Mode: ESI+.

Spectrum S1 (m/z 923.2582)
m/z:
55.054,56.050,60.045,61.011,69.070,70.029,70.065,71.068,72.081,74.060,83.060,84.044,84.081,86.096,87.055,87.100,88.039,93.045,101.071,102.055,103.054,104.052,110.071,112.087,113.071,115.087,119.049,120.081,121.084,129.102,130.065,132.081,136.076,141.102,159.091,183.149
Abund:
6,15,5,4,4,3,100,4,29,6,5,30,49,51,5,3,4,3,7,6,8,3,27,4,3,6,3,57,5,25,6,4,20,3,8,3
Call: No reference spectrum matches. No confident formula. Low-mass fragments fit 159.091 C10H11N2+, 130.065 C9H8N+, 115.087 C5H11N2O+, 110.071 C5H8N3+, 103.054 C8H7+, 102.055 C4H8NO2+, 101.071 C4H9N2O+, 87.055 C3H7N2O+, 86.096 C5H12N+, 84.081 C5H10N+, 84.044 C4H6NO+, 83.060 C4H7N2+, 74.060 C3H8NO+, 72.081 C4H10N+, 70.065 C4H8N+, 60.045 C2H6NO+, 56.050 C3H6N+, 55.054 C4H7+. Possible markers: 110.071 (histidine immonium), 86.096 (leucine or isoleucine immonium), 84.081 (lysine or pipecolate immonium). Retention time: 311 s.

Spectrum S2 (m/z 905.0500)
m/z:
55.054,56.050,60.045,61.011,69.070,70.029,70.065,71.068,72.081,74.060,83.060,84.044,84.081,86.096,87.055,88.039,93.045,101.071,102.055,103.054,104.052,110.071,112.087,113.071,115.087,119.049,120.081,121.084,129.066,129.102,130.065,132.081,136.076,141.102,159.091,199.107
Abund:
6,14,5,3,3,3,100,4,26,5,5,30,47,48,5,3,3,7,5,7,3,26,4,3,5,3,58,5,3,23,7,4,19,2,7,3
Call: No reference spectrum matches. No confident formula. Low-mass fragments fit 159.091 C10H11N2+, 130.065 C9H8N+, 110.071 C5H8N3+, 103.054 C8H7+, 102.055 C4H8NO2+, 101.071 C4H9N2O+, 87.055 C3H7N2O+, 86.096 C5H12N+, 84.081 C5H10N+, 84.044 C4H6NO+, 83.060 C4H7N2+, 74.060 C3H8NO+, 72.081 C4H10N+, 70.065 C4H8N+, 60.045 C2H6NO+, 56.050 C3H6N+, 55.054 C4H7+. Possible markers: 110.071 (histidine immonium), 86.096 (leucine or isoleucine immonium), 84.081 (lysine or pipecolate immonium). Retention time: 312 s.

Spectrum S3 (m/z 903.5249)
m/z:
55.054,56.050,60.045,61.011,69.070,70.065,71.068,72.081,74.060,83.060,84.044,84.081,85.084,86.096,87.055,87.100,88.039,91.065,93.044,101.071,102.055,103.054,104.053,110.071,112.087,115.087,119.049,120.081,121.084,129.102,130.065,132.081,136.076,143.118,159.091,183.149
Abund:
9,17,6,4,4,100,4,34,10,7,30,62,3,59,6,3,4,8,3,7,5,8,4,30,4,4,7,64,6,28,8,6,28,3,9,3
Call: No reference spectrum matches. No confident formula. Low-mass fragments fit 159.091 C10H11N2+, 132.081 C9H10N+, 130.065 C9H8N+, 110.071 C5H8N3+, 103.054 C8H7+, 102.055 C4H8NO2+, 101.071 C4H9N2O+, 87.055 C3H7N2O+, 86.096 C5H12N+, 84.081 C5H10N+, 84.044 C4H6NO+, 83.060 C4H7N2+, 74.060 C3H8NO+, 72.081 C4H10N+, 70.065 C4H8N+, 60.045 C2H6NO+, 56.050 C3H6N+, 55.054 C4H7+. Possible markers: 110.071 (histidine immonium), 86.096 (leucine or isoleucine immonium), 84.081 (lysine or pipecolate immonium). Retention time: 312 s.

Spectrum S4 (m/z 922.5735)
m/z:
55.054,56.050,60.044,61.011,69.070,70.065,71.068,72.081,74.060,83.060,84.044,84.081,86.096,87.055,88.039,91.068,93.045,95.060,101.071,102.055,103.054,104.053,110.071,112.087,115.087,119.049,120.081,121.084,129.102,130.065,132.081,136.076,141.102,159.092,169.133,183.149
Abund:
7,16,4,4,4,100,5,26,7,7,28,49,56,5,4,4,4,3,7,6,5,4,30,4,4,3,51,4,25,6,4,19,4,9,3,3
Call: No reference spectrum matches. No confident formula. Low-mass fragments fit 159.092 C10H11N2+, 130.065 C9H8N+, 110.071 C5H8N3+, 103.054 C8H7+, 102.055 C4H8NO2+, 101.071 C4H9N2O+, 87.055 C3H7N2O+, 86.096 C5H12N+, 84.081 C5H10N+, 84.044 C4H6NO+, 83.060 C4H7N2+, 74.060 C3H8NO+, 72.081 C4H10N+, 70.065 C4H8N+, 56.050 C3H6N+, 55.054 C4H7+. Possible markers: 110.071 (histidine immonium), 86.096 (leucine or isoleucine immonium), 84.081 (lysine or pipecolate immonium). Retention time: 312 s.

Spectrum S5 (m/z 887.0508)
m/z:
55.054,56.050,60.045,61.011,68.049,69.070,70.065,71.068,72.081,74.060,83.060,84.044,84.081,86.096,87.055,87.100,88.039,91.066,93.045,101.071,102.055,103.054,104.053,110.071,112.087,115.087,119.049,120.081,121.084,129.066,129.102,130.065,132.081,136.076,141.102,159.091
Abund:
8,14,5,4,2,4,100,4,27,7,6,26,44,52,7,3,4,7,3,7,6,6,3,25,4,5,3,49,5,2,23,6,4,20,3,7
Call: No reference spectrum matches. No confident formula. Low-mass fragments fit 130.065 C9H8N+, 110.071 C5H8N3+, 103.054 C8H7+, 102.055 C4H8NO2+, 101.071 C4H9N2O+, 87.055 C3H7N2O+, 86.096 C5H12N+, 84.081 C5H10N+, 84.044 C4H6NO+, 83.060 C4H7N2+, 74.060 C3H8NO+, 72.081 C4H10N+, 70.065 C4H8N+, 60.045 C2H6NO+, 56.050 C3H6N+, 55.054 C4H7+. Possible markers: 110.071 (histidine immonium), 86.096 (leucine or isoleucine immonium), 84.081 (lysine or pipecolate immonium). Retention time: 312 s.

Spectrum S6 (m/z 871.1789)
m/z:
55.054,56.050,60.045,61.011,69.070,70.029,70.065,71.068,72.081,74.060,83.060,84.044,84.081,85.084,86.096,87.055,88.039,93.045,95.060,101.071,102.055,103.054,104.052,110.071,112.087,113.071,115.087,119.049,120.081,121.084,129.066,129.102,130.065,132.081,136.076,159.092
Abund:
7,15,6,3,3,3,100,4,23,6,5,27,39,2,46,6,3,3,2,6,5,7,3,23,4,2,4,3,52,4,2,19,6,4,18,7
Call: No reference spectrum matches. No confident formula. Low-mass fragments fit 159.092 C10H11N2+, 130.065 C9H8N+, 110.071 C5H8N3+, 103.054 C8H7+, 102.055 C4H8NO2+, 101.071 C4H9N2O+, 87.055 C3H7N2O+, 86.096 C5H12N+, 84.081 C5H10N+, 84.044 C4H6NO+, 83.060 C4H7N2+, 74.060 C3H8NO+, 72.081 C4H10N+, 70.065 C4H8N+, 60.045 C2H6NO+, 56.050 C3H6N+, 55.054 C4H7+. Possible markers: 110.071 (histidine immonium), 86.096 (leucine or isoleucine immonium), 84.081 (lysine or pipecolate immonium). Retention time: 312 s.

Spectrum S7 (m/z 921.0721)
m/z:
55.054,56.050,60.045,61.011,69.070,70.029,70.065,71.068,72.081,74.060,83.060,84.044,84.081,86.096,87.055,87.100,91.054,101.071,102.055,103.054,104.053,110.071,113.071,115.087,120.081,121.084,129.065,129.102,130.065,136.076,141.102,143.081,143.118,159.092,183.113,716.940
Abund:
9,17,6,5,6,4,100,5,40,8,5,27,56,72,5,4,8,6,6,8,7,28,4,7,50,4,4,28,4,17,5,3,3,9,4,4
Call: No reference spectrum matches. No confident formula. Low-mass fragments fit 159.092 C10H11N2+, 115.087 C5H11N2O+, 110.071 C5H8N3+, 103.054 C8H7+, 102.055 C4H8NO2+, 101.071 C4H9N2O+, 91.054 C7H7+, 87.055 C3H7N2O+, 86.096 C5H12N+, 84.081 C5H10N+, 84.044 C4H6NO+, 74.060 C3H8NO+, 72.081 C4H10N+, 70.065 C4H8N+, 69.070 C5H9+, 60.045 C2H6NO+, 56.050 C3H6N+, 55.054 C4H7+. Possible markers: 110.071 (histidine immonium), 86.096 (leucine or isoleucine immonium), 84.081 (lysine or pipecolate immonium). Retention time: 313 s.

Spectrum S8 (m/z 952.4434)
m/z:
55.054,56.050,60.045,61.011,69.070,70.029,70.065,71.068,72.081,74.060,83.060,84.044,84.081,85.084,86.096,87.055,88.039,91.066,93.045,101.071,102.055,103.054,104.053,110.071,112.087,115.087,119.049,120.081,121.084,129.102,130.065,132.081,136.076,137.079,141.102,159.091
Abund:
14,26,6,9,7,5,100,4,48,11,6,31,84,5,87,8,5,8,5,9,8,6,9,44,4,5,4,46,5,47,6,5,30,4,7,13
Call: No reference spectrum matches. No confident formula. Low-mass fragments fit 159.091 C10H11N2+, 141.102 C7H13N2O+, 132.081 C9H10N+, 130.065 C9H8N+, 110.071 C5H8N3+, 103.054 C8H7+, 102.055 C4H8NO2+, 101.071 C4H9N2O+, 88.039 C3H6NO2+, 87.055 C3H7N2O+, 86.096 C5H12N+, 84.081 C5H10N+, 84.044 C4H6NO+, 83.060 C4H7N2+, 74.060 C3H8NO+, 72.081 C4H10N+, 70.065 C4H8N+, 70.029 C3H4NO+, 69.070 C5H9+, 60.045 C2H6NO+, 56.050 C3H6N+, 55.054 C4H7+. Possible markers: 110.071 (histidine immonium), 86.096 (leucine or isoleucine immonium), 84.081 (lysine or pipecolate immonium). Retention time: 313 s.

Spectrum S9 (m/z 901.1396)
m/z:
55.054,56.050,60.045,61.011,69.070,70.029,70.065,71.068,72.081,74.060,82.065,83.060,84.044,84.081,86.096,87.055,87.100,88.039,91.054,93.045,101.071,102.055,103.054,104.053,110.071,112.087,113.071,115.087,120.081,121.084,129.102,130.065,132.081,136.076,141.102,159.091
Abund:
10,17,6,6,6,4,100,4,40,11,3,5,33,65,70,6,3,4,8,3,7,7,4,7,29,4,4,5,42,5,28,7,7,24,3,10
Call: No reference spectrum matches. No confident formula. Low-mass fragments fit 159.091 C10H11N2+, 132.081 C9H10N+, 130.065 C9H8N+, 110.071 C5H8N3+, 102.055 C4H8NO2+, 101.071 C4H9N2O+, 91.054 C7H7+, 87.055 C3H7N2O+, 86.096 C5H12N+, 84.081 C5H10N+, 84.044 C4H6NO+, 74.060 C3H8NO+, 72.081 C4H10N+, 70.065 C4H8N+, 69.070 C5H9+, 60.045 C2H6NO+, 56.050 C3H6N+, 55.054 C4H7+. Possible markers: 110.071 (histidine immonium), 86.096 (leucine or isoleucine immonium), 84.081 (lysine or pipecolate immonium). Retention time: 314 s.

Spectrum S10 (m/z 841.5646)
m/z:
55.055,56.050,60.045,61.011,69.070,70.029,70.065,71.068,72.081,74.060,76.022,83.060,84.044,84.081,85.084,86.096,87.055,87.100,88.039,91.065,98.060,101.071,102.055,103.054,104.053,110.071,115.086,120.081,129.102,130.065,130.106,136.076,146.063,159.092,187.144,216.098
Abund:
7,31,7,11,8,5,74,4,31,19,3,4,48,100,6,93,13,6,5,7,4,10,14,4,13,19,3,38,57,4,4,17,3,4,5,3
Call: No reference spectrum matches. No confident formula. Low-mass fragments fit 110.071 C5H8N3+, 102.055 C4H8NO2+, 101.071 C4H9N2O+, 87.055 C3H7N2O+, 86.096 C5H12N+, 84.081 C5H10N+, 84.044 C4H6NO+, 74.060 C3H8NO+, 72.081 C4H10N+, 70.065 C4H8N+, 70.029 C3H4NO+, 69.070 C5H9+, 60.045 C2H6NO+, 56.050 C3H6N+, 55.055 C4H7+. Possible markers: 110.071 (histidine immonium), 86.096 (leucine or isoleucine immonium), 84.081 (lysine or pipecolate immonium). Retention time: 314 s.

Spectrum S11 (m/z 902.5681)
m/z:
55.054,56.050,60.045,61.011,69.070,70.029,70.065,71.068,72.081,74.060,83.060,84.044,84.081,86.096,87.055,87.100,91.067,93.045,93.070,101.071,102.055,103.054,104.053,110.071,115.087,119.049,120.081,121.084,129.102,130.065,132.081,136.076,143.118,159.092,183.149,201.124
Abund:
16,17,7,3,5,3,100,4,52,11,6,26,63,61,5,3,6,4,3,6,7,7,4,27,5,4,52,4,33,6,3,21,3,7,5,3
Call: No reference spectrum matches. No confident formula. Low-mass fragments fit 159.092 C10H11N2+, 130.065 C9H8N+, 115.087 C5H11N2O+, 110.071 C5H8N3+, 103.054 C8H7+, 102.055 C4H8NO2+, 101.071 C4H9N2O+, 86.096 C5H12N+, 84.081 C5H10N+, 84.044 C4H6NO+, 83.060 C4H7N2+, 74.060 C3H8NO+, 72.081 C4H10N+, 70.065 C4H8N+, 60.045 C2H6NO+, 56.050 C3H6N+, 55.054 C4H7+. Possible markers: 110.071 (histidine immonium), 86.096 (leucine or isoleucine immonium), 84.081 (lysine or pipecolate immonium). Retention time: 314 s.

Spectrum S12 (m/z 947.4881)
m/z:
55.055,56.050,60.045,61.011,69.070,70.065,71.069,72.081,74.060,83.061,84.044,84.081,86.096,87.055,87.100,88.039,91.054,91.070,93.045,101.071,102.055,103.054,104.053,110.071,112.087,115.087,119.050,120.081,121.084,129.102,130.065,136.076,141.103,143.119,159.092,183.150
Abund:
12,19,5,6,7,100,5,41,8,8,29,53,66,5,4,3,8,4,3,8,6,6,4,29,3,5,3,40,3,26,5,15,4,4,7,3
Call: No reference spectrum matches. No confident formula. Low-mass fragments fit 115.087 C5H11N2O+, 110.071 C5H8N3+, 103.054 C8H7+, 102.055 C4H8NO2+, 101.071 C4H9N2O+, 91.054 C7H7+, 86.096 C5H12N+, 84.081 C5H10N+, 84.044 C4H6NO+, 83.061 C4H7N2+, 74.060 C3H8NO+, 72.081 C4H10N+, 70.065 C4H8N+, 69.070 C5H9+, 60.045 C2H6NO+, 56.050 C3H6N+, 55.055 C4H7+. Possible markers: 110.071 (histidine immonium), 86.096 (leucine or isoleucine immonium), 84.081 (lysine or pipecolate immonium). Retention time: 315 s.

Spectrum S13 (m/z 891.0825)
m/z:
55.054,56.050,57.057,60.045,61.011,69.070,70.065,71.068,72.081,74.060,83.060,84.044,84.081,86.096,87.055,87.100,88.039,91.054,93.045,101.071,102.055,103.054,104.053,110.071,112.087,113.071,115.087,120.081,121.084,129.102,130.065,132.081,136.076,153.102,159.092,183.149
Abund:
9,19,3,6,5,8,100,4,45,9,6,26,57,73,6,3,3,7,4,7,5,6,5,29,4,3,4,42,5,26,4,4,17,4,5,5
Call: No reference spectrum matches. No confident formula. Low-mass fragments fit 110.071 C5H8N3+, 103.054 C8H7+, 102.055 C4H8NO2+, 101.071 C4H9N2O+, 91.054 C7H7+, 87.055 C3H7N2O+, 86.096 C5H12N+, 84.081 C5H10N+, 84.044 C4H6NO+, 83.060 C4H7N2+, 74.060 C3H8NO+, 72.081 C4H10N+, 70.065 C4H8N+, 69.070 C5H9+, 60.045 C2H6NO+, 56.050 C3H6N+, 55.054 C4H7+. Possible markers: 110.071 (histidine immonium), 86.096 (leucine or isoleucine immonium), 84.081 (lysine or pipecolate immonium). Retention time: 315 s.

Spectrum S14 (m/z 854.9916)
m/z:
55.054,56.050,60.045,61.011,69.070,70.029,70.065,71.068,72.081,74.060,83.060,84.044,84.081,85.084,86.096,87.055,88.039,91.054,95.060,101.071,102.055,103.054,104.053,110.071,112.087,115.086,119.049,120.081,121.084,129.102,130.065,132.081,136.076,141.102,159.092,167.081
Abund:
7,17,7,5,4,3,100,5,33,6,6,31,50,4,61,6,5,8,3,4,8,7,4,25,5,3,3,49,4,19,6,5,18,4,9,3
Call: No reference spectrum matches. No confident formula. Low-mass fragments fit 159.092 C10H11N2+, 130.065 C9H8N+, 110.071 C5H8N3+, 103.054 C8H7+, 102.055 C4H8NO2+, 91.054 C7H7+, 87.055 C3H7N2O+, 86.096 C5H12N+, 84.081 C5H10N+, 84.044 C4H6NO+, 83.060 C4H7N2+, 74.060 C3H8NO+, 72.081 C4H10N+, 70.065 C4H8N+, 60.045 C2H6NO+, 56.050 C3H6N+, 55.054 C4H7+. Possible markers: 110.071 (histidine immonium), 86.096 (leucine or isoleucine immonium), 84.081 (lysine or pipecolate immonium). Retention time: 316 s.

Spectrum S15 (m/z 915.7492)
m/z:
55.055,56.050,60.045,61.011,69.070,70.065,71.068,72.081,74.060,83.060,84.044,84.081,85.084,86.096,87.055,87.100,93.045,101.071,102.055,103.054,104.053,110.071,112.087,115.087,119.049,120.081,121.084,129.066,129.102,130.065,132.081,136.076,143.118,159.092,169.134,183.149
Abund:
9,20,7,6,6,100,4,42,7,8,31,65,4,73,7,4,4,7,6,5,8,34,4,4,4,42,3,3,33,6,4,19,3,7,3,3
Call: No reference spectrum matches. No confident formula. Low-mass fragments fit 159.092 C10H11N2+, 130.065 C9H8N+, 110.071 C5H8N3+, 102.055 C4H8NO2+, 101.071 C4H9N2O+, 87.055 C3H7N2O+, 86.096 C5H12N+, 84.081 C5H10N+, 84.044 C4H6NO+, 83.060 C4H7N2+, 74.060 C3H8NO+, 72.081 C4H10N+, 70.065 C4H8N+, 69.070 C5H9+, 60.045 C2H6NO+, 56.050 C3H6N+, 55.055 C4H7+. Possible markers: 110.071 (histidine immonium), 86.096 (leucine or isoleucine immonium), 84.081 (lysine or pipecolate immonium). Retention time: 317 s.

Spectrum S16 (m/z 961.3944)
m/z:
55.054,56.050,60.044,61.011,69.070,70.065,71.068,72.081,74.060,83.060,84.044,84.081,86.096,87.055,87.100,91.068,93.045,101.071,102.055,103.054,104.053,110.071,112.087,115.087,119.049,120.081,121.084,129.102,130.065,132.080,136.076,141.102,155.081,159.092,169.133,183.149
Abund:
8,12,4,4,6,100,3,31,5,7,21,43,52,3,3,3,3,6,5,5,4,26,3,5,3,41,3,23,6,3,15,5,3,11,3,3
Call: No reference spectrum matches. No confident formula. Low-mass fragments fit 159.092 C10H11N2+, 130.065 C9H8N+, 115.087 C5H11N2O+, 110.071 C5H8N3+, 103.054 C8H7+, 102.055 C4H8NO2+, 101.071 C4H9N2O+, 86.096 C5H12N+, 84.081 C5H10N+, 84.044 C4H6NO+, 83.060 C4H7N2+, 72.081 C4H10N+, 70.065 C4H8N+, 69.070 C5H9+, 56.050 C3H6N+, 55.054 C4H7+. Possible markers: 110.071 (histidine immonium), 86.096 (leucine or isoleucine immonium), 84.081 (lysine or pipecolate immonium). Retention time: 317 s.

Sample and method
Organism: Mus musculus
MS platform: Q Exactive
Extract: 70% methanol
Material: liver
Dataset: BAAT knockout mouse metabolome
